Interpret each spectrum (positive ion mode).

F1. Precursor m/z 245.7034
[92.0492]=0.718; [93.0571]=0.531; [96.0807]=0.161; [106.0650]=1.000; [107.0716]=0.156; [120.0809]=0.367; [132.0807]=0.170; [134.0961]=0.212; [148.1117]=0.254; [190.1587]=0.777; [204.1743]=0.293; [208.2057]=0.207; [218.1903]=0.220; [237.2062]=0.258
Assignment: No formula scored well. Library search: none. Retention time: 8.2 min.

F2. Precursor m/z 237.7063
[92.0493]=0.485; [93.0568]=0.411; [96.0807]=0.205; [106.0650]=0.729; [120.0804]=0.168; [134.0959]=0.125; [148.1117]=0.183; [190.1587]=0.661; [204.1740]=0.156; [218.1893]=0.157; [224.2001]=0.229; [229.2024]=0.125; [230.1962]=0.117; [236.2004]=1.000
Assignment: No formula scored well. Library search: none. Retention time: 8.4 min.

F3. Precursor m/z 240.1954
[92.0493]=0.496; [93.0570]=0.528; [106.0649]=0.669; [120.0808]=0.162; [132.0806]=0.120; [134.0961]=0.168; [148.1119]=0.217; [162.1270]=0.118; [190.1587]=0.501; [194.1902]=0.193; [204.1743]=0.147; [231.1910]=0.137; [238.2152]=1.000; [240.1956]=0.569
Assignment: Precursor loses 2 H2O to 204.1743, CH2O2 to 194.1902. No formula scored well. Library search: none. Retention time: 8.3 min.

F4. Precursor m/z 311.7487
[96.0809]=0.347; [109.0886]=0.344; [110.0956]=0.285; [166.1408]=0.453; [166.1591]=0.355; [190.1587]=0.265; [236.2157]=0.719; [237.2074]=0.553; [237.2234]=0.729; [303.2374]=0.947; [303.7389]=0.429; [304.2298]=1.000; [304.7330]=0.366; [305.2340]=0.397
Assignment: Low-mass fragments fit 96.0809 C6H10N+. No formula scored well. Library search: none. Retention time: 8.1 min.

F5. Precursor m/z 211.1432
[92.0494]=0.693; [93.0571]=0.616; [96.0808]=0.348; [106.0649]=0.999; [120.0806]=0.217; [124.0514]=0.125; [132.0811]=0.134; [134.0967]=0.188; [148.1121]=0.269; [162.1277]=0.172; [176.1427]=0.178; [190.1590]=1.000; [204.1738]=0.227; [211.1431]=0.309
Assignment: Ion C11H19N2O2+, likely [M+H]+ of C11H18N2O2; structure open. Estimated probability 0.84. Retention time: 8.2 min.
Annotated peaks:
- 211.1431 C11H19N2O2+ precursor
- 148.1121 C10H14N+ (loss of CH5NO2)
- 134.0967 C9H12N+ (loss of C2H7NO2)
- 132.0811 C9H10N+ (loss of C2H9NO2)
- 120.0806 C8H10N+ (loss of C3H9NO2)
- 106.0649 C7H8N+ (loss of C4H11NO2)
- 96.0808 C6H10N+ (loss of C5H9NO2)
- 92.0494 C6H6N+ (loss of C5H13NO2)

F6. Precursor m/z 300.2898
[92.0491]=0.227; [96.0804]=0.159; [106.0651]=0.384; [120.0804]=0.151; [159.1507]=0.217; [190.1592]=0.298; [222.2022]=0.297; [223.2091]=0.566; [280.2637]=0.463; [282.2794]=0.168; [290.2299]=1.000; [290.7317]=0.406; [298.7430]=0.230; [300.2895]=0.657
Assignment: Best ion formula, uncertain: C18H38NO2+. Some main peaks are unassigned, so the spectrum may be mixed. Retention time: 8.4 min.

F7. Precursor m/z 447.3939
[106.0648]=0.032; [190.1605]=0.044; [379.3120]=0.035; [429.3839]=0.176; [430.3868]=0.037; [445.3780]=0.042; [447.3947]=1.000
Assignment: Ion C28H51N2O2+, likely [M+H]+ of C28H50N2O2; structure open. Estimated probability 0.86. Retention time: 8.4 min.
Possible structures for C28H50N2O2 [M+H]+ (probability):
- xestospongin c, C1CCCC2CCCN3CCC(CCCCCCC4CCCN5CCC(CC1)OC45)OC23, p=0.38
- other, p=0.62
Annotated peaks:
- 447.3947 C28H51N2O2+ precursor
- 429.3839 C28H49N2O+ (loss of H2O)
- 106.0648 C7H8N+

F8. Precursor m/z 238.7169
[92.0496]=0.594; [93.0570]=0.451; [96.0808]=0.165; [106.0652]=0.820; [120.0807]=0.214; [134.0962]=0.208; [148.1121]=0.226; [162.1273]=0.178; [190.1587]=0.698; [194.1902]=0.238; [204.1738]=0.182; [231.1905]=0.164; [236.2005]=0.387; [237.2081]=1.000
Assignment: No formula scored well. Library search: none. Retention time: 8.3 min.

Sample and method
Sample origin: Xestospongia (sponge)
Preparation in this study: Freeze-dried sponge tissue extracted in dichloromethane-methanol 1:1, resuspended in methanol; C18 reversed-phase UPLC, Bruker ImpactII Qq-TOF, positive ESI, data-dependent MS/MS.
Material: frozen sponge tissue
Method: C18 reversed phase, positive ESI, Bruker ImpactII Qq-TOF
Setting: Solomon Islands
Extract: dichloromethane-methanol (1:1)
Study: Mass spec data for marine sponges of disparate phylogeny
Tags: Marine sponge, Natural products
